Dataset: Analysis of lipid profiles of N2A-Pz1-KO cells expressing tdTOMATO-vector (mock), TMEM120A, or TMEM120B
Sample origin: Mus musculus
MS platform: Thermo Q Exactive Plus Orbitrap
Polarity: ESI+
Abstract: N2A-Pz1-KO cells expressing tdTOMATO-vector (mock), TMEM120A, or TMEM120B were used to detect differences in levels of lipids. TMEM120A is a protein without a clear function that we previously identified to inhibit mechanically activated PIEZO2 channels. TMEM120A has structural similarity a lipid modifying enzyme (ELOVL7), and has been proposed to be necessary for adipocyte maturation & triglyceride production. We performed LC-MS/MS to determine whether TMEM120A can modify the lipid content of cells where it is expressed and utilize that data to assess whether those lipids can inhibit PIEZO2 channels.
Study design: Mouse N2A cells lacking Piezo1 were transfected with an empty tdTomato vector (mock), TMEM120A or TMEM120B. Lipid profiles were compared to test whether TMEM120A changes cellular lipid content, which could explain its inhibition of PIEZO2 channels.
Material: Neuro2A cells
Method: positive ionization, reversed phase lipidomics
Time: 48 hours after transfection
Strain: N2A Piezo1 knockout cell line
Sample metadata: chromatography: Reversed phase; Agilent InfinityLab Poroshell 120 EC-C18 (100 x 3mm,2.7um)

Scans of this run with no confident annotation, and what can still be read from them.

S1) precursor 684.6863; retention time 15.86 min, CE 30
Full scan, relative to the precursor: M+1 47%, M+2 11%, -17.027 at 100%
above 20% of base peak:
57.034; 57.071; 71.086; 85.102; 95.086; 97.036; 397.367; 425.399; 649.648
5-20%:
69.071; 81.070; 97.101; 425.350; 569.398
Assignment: Composition C43H90NO4+; not identified further.

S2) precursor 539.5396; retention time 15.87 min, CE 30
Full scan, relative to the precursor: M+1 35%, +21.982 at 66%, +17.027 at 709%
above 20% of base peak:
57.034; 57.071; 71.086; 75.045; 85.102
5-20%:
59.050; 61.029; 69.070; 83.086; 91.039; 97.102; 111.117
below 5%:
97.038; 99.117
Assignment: By mass alone: 111.117 C8H15+, 97.102 C7H13+, 91.039 C3H7O3+, 85.102 C6H13+, 83.086 C6H11+, 75.045 C3H7O2+, 69.070 C5H9+.

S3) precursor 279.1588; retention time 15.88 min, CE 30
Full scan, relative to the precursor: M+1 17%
above 20% of base peak:
57.071 [C4H9+]; 149.023 [C8H5O3+]
Assignment: Ion C16H23O4+, likely [M+H]+ of C16H22O4; structure open. Estimated probability 1.00.
Possible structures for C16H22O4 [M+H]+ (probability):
- Dibutyl phthalate, CCCCOC(=O)c1ccccc1C(=O)OCCCC: 0.30
- Diisobutyl phthalate, CC(C)COC(=O)c1ccccc1C(=O)OCC(C)C: 0.11
- none of these: 0.59

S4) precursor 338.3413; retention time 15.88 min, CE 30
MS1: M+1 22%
above 20% of base peak:
57.071 [C4H9+]; 69.071 [C5H9+]; 71.086 [C5H11+]; 83.086 [C6H11+]; 95.086 [C7H11+]; 97.102 [C7H13+]; 303.304; 321.315; 338.341 [C22H44NO+ precursor]
5-20%:
81.070 [C6H9+]; 109.101 [C8H13+]; 111.117 [C8H15+]; 135.117 [C10H15+]; 149.133 [C11H17+]
Assignment: Composition C22H44NO+; not identified further. Estimated probability 1.00.

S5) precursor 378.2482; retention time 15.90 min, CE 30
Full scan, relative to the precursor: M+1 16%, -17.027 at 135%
above 20% of base peak:
129.018 [C5H5O4+]; 185.081 [C9H13O4+]; 259.154 [C13H23O5+]
5-20%:
88.113; 97.038; 102.128; 157.013 [C6H5O5+]
Assignment: [M+NH4]+ of C18H32O7; probably Tributyl citrate, CCCCOC(=O)CC(O)(CC(=O)OCCCC)C(=O)OCCCC or a near isomer. Likely class: Carboxylic acids and derivatives. Estimated probability 0.82.
Possible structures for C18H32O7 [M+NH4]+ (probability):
- Tributyl citrate, CCCCOC(=O)CC(O)(CC(=O)OCCCC)C(=O)OCCCC: 0.39
- tris(2-methylpropyl) 2-hydroxypropane-1,2,3-tricarboxylate, CC(C)COC(=O)CC(O)(CC(=O)OCC(C)C)C(=O)OCC(C)C: 0.04
- none of these: 0.57

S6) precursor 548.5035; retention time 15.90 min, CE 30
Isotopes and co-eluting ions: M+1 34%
above 20% of base peak:
102.128; 107.049 [C7H7O+]; 149.060 [C9H9O2+]; 167.070 [C9H11O3+]; 264.267; 419.350
5-20%:
57.071 [C4H9+]; 97.035; 163.111 [C11H15O+]
below 5%:
165.165; 186.877; 223.173; 239.259; 369.838
Assignment: Composition C35H66NO3+; not identified further. Likely class: Fatty Acyls. This scan alone may not settle the call. Estimated probability 0.97.

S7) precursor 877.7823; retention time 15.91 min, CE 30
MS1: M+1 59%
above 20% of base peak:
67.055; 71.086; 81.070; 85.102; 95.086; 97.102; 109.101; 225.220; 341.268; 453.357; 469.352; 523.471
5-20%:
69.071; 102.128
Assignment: By mass alone: 109.101 C8H13+, 102.128 C6H16N+, 97.102 C7H13+, 95.086 C7H11+, 85.102 C6H13+, 81.070 C6H9+.

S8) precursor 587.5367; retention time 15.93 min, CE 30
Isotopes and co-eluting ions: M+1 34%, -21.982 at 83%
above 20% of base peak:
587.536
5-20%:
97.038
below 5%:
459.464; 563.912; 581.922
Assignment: Best ion formula, uncertain: C37H72NaO3+. This ion alone may not settle the call.
